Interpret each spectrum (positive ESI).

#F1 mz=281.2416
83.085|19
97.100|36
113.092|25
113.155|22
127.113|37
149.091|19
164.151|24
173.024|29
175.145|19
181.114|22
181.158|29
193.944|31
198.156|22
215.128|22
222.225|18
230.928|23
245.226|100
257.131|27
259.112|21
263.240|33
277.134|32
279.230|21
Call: No formula scored well. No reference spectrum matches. Elutes at 6.1 min.

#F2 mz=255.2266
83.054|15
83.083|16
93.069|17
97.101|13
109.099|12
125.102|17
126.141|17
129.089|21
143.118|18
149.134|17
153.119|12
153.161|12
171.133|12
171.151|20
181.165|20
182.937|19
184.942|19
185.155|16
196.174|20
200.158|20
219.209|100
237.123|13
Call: No formula scored well. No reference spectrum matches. Elutes at 6.1 min.

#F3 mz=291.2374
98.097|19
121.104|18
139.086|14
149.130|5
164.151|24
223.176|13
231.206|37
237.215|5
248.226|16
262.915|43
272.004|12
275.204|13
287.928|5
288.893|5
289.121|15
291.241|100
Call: Neutral losses: C5H8 to 223.176. Fragments with one fitting formula: 98.097 C6H12N+. No formula scored well. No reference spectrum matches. Elutes at 5.7 min.

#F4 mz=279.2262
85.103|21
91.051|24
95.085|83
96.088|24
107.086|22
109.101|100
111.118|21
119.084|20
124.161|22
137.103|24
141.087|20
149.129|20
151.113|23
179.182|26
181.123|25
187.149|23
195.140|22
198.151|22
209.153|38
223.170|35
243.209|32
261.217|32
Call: Neutral losses: H2O to 261.217. Fragments with one fitting formula: 85.103 C6H13+. Formula candidates: C13H31N2O4+ 0.47. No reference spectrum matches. Elutes at 5.9 min.

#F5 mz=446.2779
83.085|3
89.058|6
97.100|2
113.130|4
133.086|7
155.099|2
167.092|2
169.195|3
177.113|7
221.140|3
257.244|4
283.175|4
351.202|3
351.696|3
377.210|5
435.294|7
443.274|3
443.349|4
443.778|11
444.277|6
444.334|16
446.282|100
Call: Fragments with one fitting formula: 169.195 C12H25+, 97.100 C7H13+, 89.058 C4H9O2+, 83.085 C6H11+. Possible markers: 89.058 (polyethylene glycol unit). No formula scored well. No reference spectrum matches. Elutes at 6.5 min.

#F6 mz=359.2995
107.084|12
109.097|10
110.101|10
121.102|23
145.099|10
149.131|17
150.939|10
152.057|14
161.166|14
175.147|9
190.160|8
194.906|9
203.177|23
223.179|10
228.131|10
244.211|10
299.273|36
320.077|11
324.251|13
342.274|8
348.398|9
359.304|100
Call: Neutral losses: NH3 to 342.274. Fragments with one fitting formula: 161.166 C8H21N2O+, 121.102 C9H13+. No formula scored well. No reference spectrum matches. Elutes at 6.8 min.

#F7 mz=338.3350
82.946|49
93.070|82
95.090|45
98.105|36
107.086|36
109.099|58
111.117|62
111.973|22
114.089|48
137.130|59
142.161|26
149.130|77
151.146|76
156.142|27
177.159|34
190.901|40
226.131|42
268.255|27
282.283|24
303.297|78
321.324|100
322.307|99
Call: Neutral losses: H2O + NH3 to 303.297. Fragments with one fitting formula: 111.117 C8H15+. No formula scored well. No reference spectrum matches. Elutes at 8.4 min.

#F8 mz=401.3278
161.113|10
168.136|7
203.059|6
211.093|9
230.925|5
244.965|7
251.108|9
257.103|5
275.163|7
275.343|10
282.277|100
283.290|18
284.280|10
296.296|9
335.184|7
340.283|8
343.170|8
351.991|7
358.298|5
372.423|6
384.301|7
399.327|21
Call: Formula candidates: C24H41N4O+ 0.60. If right, neutral C24H40N4O, [M+H]+. If C24H41N4O+: fragment formulas: 384.301 C24H38N3O+, 296.296 C19H38NO+, 282.277 C18H36NO+. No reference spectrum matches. Elutes at 5.7 min.

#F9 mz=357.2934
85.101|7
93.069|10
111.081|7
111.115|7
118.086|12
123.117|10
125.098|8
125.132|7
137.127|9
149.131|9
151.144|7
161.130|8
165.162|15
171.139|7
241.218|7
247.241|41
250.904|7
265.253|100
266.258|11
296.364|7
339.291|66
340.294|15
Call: Fragments with one fitting formula: 125.132 C9H17+, 125.098 C8H13O+, 118.086 C5H12NO2+, 85.101 C6H13+. No formula scored well. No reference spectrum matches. Elutes at 7.4 min.

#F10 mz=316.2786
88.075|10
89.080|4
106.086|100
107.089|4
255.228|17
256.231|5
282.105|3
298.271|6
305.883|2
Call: Fragments with one fitting formula: 106.086 C4H12NO2+, 88.075 C4H10NO+. No formula scored well. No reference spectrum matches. Elutes at 6.0 min.

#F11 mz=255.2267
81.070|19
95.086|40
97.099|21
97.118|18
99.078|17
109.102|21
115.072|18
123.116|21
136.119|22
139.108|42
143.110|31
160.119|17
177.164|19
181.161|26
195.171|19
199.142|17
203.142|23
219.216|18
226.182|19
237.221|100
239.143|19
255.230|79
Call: No formula scored well. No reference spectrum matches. Elutes at 7.2 min.

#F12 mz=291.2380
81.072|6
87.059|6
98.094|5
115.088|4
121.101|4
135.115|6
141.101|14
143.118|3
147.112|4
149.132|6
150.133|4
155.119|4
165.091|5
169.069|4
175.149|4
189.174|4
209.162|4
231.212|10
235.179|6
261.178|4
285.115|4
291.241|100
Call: Fragments with one fitting formula: 115.088 C5H11N2O+. No formula scored well. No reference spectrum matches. Elutes at 5.7 min.

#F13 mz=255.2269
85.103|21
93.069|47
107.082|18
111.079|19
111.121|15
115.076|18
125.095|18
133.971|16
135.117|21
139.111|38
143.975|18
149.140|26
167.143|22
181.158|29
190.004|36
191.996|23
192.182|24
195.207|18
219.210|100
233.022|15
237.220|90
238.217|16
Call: Neutral losses: C2H4O2 to 195.207. No formula scored well. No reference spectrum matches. Elutes at 7.2 min.

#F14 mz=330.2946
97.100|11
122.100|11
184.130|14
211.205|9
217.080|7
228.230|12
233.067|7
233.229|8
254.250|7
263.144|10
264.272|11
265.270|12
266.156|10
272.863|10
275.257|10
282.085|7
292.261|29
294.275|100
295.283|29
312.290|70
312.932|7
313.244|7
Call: Neutral losses: 2 H2O to 294.275. Fragments with one fitting formula: 97.100 C7H13+. No formula scored well. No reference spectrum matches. Elutes at 5.1 min.

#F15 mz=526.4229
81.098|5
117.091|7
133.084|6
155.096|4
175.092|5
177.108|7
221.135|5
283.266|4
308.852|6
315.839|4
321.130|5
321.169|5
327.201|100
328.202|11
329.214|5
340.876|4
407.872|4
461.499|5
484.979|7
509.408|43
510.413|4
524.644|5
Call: Best ion formula, uncertain: C34H56NO3+. A better scan would help confirm this. Some main peaks are unassigned, so the spectrum may be mixed. Elutes at 6.9 min.

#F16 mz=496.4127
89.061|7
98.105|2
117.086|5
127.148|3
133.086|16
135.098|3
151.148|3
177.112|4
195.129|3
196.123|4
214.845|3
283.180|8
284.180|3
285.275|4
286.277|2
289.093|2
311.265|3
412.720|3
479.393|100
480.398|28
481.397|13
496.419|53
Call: Fragments with one fitting formula: 89.061 C4H9O2+. Formula candidates: C33H54NO2+ 0.23. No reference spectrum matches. Elutes at 7.3 min.

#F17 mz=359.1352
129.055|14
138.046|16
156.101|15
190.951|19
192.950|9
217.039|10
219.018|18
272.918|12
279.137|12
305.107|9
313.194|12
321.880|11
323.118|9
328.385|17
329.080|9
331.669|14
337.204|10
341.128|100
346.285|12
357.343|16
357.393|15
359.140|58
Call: Formula candidates: C22H19N2O3+ 0.10. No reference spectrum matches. Elutes at 5.5 min.

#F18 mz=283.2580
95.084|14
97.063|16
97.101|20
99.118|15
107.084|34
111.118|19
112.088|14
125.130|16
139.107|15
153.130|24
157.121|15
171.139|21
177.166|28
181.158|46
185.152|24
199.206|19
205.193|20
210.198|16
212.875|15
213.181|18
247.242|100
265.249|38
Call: Neutral losses: H2O to 265.249. No formula scored well. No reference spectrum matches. Elutes at 7.7 min.

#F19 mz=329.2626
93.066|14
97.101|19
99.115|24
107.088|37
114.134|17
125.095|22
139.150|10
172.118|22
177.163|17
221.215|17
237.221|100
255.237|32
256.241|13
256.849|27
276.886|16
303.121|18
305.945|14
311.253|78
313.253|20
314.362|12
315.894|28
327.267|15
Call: Neutral losses: H2O to 311.253. Fragments with one fitting formula: 139.150 C10H19+, 99.115 C7H15+, 97.101 C7H13+. No formula scored well. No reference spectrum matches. Elutes at 6.7 min.

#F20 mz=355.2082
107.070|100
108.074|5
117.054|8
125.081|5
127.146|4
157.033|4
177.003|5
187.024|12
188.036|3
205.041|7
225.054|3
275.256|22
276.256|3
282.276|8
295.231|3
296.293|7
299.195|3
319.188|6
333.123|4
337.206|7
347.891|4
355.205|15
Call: Fragments with one fitting formula: 117.054 C5H9O3+, 107.070 C4H11O3+. No formula scored well. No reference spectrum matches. Elutes at 6.0 min.

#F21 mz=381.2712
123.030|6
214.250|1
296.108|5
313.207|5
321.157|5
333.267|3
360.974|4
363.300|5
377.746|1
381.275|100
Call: Neutral losses: CH4S to 333.267, C5H8 to 313.207. No formula scored well. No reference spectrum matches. Elutes at 7.6 min.

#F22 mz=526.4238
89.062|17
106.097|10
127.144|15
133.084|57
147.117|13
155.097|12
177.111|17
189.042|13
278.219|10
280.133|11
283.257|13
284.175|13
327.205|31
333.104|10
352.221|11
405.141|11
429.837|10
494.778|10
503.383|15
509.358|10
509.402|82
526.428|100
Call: Best ion formula, uncertain: C34H56NO3+. A better scan would help confirm this. Elutes at 6.8 min.

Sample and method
Sample origin: Homo sapiens
Mass spectrometer: maXis
Preparation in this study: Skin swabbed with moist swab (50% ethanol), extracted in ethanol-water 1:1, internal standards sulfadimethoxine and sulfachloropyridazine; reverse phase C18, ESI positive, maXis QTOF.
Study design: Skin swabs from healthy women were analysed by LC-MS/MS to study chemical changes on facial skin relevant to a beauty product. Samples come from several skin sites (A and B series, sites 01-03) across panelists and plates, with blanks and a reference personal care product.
Run details: clinical group: healthy; material: facial skin swab; extract: ethanol-water 1:1; method: C18 reverse phase, ESI positive, maXis
Study: Shiseido skin samples
Tags: skin, beauty products
